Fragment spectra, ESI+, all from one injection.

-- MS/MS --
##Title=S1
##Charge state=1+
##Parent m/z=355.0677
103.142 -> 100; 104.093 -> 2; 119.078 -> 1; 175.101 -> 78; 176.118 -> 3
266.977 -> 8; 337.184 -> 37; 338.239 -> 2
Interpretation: Likely siloxane background ion. This scan alone may not settle the call. tR 11.4 min.

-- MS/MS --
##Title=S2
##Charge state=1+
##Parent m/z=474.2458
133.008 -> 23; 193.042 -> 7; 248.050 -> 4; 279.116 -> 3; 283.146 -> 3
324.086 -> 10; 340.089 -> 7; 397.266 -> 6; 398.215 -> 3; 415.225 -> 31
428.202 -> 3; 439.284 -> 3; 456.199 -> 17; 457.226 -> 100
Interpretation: Ion formula probably C26H36NO7+. This scan alone may not settle the call. tR 11.5 min.

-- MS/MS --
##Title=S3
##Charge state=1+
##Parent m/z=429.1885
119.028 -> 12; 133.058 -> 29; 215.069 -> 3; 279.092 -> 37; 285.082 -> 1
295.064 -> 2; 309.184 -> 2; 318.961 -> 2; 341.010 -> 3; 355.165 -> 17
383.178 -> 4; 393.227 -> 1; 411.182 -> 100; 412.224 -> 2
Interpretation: Ion formula probably C24H29O7+. This scan alone may not settle the call. tR 11.6 min.

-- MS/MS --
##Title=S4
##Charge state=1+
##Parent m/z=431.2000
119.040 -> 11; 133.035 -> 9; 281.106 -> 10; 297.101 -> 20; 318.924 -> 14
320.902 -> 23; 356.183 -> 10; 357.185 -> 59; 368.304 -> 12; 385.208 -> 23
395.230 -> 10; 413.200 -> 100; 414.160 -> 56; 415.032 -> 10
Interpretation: Ion formula probably C22H32NaO7+. This scan alone may not settle the call. Some main peaks are unassigned, so the spectrum may be mixed. tR 11.6 min.

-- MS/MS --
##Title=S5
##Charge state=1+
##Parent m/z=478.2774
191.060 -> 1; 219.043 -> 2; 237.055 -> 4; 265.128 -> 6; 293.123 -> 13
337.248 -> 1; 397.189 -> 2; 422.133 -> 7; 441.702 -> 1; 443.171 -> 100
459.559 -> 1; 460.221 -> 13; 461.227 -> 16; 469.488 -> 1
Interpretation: The ion is C26H40NO7+. This scan alone may not settle the call. Some main peaks are unassigned, so the spectrum may be mixed. tR 11.6 min.

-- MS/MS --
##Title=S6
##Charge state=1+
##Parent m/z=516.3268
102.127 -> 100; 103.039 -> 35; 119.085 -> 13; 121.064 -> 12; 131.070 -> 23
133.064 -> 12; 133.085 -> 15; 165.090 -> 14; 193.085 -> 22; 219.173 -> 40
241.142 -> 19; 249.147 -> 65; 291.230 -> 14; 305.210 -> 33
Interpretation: Tentative formulas, best first: C23H51NO9P+ (score 0.15, explains 97%). Low-mass fragments fit 133.085 C6H13O3+, 131.070 C6H11O3+, 121.064 C8H9O+, 119.085 C9H11+, 103.039 C4H7O3+, 102.127 C6H16N+. Possible markers: 133.085 (polyethylene glycol unit). tR 11.6 min.

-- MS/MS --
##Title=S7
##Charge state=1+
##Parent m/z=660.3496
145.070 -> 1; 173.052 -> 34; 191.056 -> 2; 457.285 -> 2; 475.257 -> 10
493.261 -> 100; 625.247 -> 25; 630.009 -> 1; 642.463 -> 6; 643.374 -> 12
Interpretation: The ion is C39H50NO8+. This scan alone may not settle the call. tR 11.7 min.

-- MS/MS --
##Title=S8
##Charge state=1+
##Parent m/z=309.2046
107.049 -> 34 <C7H7O+>; 115.038 -> 22 <C5H7O3+>; 133.101 -> 16 <C10H13+>; 137.059 -> 22 <C8H9O2+>; 165.054 -> 15 <C9H9O3+>
175.111 -> 57 <C12H15O+>; 179.106 -> 36 <C11H15O2+>; 193.121 -> 100 <C12H17O2+>; 221.116 -> 46 <C13H17O3+ (loss of C5H12O)>; 227.255 -> 20
249.147 -> 31 <C15H21O3+ (loss of C3H8O)>; 249.184 -> 69 <C16H25O2+ (loss of C2H4O2)>; 277.178 -> 54 <C17H25O3+ (loss of CH4O)>; 291.138 -> 15
Interpretation: Likely formula C18H28O4 ([M+H]+, ion C18H29O4+). tR 11.7 min.

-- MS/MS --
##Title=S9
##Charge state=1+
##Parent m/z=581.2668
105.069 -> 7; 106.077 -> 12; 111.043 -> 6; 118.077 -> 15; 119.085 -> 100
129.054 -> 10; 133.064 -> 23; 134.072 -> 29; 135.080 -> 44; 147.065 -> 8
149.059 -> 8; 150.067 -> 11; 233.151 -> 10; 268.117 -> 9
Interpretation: Tentative formulas, best first: C28H41N2O11+ (score 0.23, explains 90%). Low-mass fragments fit 135.080 C9H11O+, 129.054 C6H9O3+, 119.085 C9H11+, 105.069 C8H9+. tR 11.7 min.

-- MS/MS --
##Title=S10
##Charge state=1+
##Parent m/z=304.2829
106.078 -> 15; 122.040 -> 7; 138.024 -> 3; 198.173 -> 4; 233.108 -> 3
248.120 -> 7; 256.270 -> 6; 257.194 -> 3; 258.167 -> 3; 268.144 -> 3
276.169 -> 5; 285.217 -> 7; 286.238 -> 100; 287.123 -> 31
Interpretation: The ion is C17H38NO3+. This scan alone may not settle the call. Some main peaks are unassigned, so the spectrum may be mixed. tR 11.7 min.

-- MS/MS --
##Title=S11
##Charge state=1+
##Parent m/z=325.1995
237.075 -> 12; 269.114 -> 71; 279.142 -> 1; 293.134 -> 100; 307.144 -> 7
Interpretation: Ion formula probably C18H29O5+. This scan alone may not settle the call. Some main peaks are unassigned, so the spectrum may be mixed. tR 11.8 min.

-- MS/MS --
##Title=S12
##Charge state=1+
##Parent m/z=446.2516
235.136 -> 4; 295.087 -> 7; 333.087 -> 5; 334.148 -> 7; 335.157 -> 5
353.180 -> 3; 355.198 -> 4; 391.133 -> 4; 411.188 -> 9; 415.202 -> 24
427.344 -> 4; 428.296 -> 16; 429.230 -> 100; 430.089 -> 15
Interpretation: Ion formula probably C25H36NO6+. This scan alone may not settle the call. tR 11.8 min.

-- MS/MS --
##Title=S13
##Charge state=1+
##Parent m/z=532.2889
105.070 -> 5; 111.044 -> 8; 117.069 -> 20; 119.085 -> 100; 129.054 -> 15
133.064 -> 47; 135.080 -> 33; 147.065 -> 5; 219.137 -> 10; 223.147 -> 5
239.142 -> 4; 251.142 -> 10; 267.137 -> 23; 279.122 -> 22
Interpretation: Tentative formulas, best first: C29H42NO8+ (score 0.38, explains 100%). Low-mass fragments fit 135.080 C9H11O+, 129.054 C6H9O3+, 119.085 C9H11+, 117.069 C9H9+, 111.044 C6H7O2+. tR 11.9 min.

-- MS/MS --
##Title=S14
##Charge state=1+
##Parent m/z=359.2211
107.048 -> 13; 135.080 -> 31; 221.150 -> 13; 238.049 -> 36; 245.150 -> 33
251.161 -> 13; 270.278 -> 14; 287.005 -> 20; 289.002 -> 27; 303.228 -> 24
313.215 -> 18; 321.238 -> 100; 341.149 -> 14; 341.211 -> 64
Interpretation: Neutral losses: H2O to 341.211, CH2O2 to 313.215. Low-mass fragments fit 135.080 C9H11O+, 107.048 C7H7O+. tR 11.9 min.

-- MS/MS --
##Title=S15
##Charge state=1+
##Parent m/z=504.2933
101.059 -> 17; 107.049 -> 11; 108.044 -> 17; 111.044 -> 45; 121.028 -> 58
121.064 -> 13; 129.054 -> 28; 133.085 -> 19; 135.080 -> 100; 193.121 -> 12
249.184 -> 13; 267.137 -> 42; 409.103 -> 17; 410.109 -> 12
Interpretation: Tentative formulas, best first: C28H42NO7+ (score 0.75, explains 88%). If C28H42NO7+: main product ions: 267.137 C18H19O2+, 249.184 C16H25O2+, 193.121 C12H17O2+, 135.080 C9H11O+, 129.054 C6H9O3+, 121.064 C8H9O+, 121.028 C7H5O2+, 111.044 C6H7O2+, 107.049 C7H7O+, 101.059 C5H9O2+. tR 12.0 min.

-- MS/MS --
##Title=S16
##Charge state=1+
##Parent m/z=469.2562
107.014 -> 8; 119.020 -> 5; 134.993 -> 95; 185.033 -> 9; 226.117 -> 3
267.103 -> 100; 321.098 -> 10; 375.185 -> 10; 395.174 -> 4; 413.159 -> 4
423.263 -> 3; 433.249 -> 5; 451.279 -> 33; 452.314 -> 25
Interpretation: Ion formula probably C28H37O6+. This scan alone may not settle the call. tR 12.1 min.

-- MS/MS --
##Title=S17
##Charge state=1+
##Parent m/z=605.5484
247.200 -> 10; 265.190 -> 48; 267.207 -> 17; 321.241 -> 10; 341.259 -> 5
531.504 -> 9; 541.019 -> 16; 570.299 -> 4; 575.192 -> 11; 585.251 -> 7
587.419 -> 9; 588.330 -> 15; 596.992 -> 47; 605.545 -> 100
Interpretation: Ion formula probably C39H73O4+. This scan alone may not settle the call. Some main peaks are unassigned, so the spectrum may be mixed. tR 12.1 min.

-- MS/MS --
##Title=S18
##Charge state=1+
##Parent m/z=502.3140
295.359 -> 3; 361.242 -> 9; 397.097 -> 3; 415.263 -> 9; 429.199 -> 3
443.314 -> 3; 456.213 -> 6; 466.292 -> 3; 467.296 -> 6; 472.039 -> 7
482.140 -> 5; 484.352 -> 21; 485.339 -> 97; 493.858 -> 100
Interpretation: Ion formula probably C29H44NO6+. This scan alone may not settle the call. Some main peaks are unassigned, so the spectrum may be mixed. tR 12.2 min.

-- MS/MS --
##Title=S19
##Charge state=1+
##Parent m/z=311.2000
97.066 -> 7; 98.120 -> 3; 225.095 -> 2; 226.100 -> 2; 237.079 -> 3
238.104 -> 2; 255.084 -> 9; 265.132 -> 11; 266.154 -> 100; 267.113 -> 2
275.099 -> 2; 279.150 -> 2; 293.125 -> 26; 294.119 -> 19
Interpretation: Ion formula probably C21H27O2+. This scan alone may not settle the call. Some main peaks are unassigned, so the spectrum may be mixed. tR 12.3 min.

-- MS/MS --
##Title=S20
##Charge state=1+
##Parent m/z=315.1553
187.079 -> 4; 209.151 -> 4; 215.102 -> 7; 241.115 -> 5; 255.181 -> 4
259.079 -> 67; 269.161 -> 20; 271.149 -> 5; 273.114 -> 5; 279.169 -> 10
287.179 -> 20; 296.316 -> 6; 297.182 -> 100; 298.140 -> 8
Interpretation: Ion formula probably C17H24NaO4+. Another ion of the same compound would help confirm this. Some main peaks are unassigned, so the spectrum may be mixed. tR 12.4 min.

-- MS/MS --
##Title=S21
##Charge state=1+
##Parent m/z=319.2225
151.072 -> 2; 167.067 -> 4; 179.067 -> 6 <C8H12NaO3+>; 221.086 -> 1; 221.096 -> 1
221.150 -> 100 <C12H22NaO2+ (loss of C6H10O)>; 221.189 -> 2; 221.203 -> 1; 221.214 -> 1; 237.145 -> 1
249.145 -> 38 <C13H22NaO3+ (loss of C5H10)>; 267.155 -> 1; 291.228 -> 5 <C17H32NaO2+ (loss of CO)>; 319.223 -> 28 <C18H32NaO3+ precursor>
Interpretation: Likely formula C18H32O3 ([M+Na]+, ion C18H32NaO3+). This scan alone may not settle the call. tR 12.4 min.

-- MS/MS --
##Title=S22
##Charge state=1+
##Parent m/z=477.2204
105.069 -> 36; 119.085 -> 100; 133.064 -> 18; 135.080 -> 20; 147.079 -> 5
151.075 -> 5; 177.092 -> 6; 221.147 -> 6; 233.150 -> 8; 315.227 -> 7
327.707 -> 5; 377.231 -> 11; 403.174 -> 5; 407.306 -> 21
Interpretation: Low-mass fragments fit 135.080 C9H11O+, 119.085 C9H11+, 105.069 C8H9+. tR 12.4 min.

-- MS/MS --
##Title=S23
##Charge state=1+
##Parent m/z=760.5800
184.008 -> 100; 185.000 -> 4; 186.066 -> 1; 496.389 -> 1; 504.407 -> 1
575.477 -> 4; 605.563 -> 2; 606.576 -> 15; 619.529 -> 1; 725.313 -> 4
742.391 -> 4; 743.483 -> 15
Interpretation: Ion formula probably C42H83NO8P+. This scan alone may not settle the call. tR 12.5 min.

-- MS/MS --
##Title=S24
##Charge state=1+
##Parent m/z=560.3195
173.038 -> 7; 191.034 -> 4; 335.154 -> 2; 393.199 -> 5; 417.213 -> 3
507.275 -> 51; 514.303 -> 4; 524.356 -> 3; 525.283 -> 100 <C31H41O7+ (loss of H2O + NH3)>; 530.382 -> 5
540.700 -> 2; 542.284 -> 10; 543.307 -> 35; 551.432 -> 1
Interpretation: Ion formula probably C31H46NO8+. This scan alone may not settle the call. tR 12.6 min.

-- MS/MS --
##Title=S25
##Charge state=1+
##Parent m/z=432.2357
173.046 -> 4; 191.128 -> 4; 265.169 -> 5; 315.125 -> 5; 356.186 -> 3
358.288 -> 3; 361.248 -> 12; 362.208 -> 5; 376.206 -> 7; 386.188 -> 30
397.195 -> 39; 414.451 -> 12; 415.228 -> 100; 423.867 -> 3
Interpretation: Ion formula probably C24H34NO6+. This scan alone may not settle the call. Some main peaks are unassigned, so the spectrum may be mixed. tR 12.6 min.

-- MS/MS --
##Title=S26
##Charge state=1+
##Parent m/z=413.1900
119.034 -> 8 <C4H7O4+>; 132.994 -> 16; 261.102 -> 1; 263.089 -> 4; 279.085 -> 100 <C14H15O6+>
367.266 -> 2; 395.178 -> 31
Interpretation: Ion formula probably C22H30NaO6+. This scan alone may not settle the call. tR 12.6 min.

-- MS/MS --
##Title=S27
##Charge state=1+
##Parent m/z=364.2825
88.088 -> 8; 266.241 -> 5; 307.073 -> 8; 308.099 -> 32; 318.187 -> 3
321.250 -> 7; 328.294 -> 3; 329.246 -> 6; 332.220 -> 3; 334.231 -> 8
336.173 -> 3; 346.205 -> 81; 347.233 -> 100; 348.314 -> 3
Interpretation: Ion formula probably C22H38NO3+. Some main peaks are unassigned, so the spectrum may be mixed. tR 12.6 min.

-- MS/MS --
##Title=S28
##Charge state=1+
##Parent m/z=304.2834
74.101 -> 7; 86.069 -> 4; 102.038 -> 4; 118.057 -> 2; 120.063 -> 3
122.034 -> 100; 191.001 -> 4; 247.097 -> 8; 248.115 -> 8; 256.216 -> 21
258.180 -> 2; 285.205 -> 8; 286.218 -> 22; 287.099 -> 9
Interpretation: Ion formula probably C17H38NO3+. This scan alone may not settle the call. Some main peaks are unassigned, so the spectrum may be mixed. tR 12.7 min.

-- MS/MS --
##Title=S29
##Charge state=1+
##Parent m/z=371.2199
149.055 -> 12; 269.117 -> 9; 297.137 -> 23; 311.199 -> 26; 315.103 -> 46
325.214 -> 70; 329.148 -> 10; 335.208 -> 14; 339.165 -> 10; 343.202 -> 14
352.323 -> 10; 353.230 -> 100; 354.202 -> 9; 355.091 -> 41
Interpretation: Ion formula probably C23H31O4+. Some main peaks are unassigned, so the spectrum may be mixed. tR 12.7 min.

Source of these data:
Sample origin: Homo sapiens
Mass spectrometer: LTQ Orbitrap Velos
Preparation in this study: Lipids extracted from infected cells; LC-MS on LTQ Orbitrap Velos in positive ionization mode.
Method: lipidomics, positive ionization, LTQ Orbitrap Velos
Strain: 2B4
Time: 36 h post-infection
Material: cells
Dose: MOI 5
Treatment: icSARS-CoV delta ORF6 mutant infection
Title: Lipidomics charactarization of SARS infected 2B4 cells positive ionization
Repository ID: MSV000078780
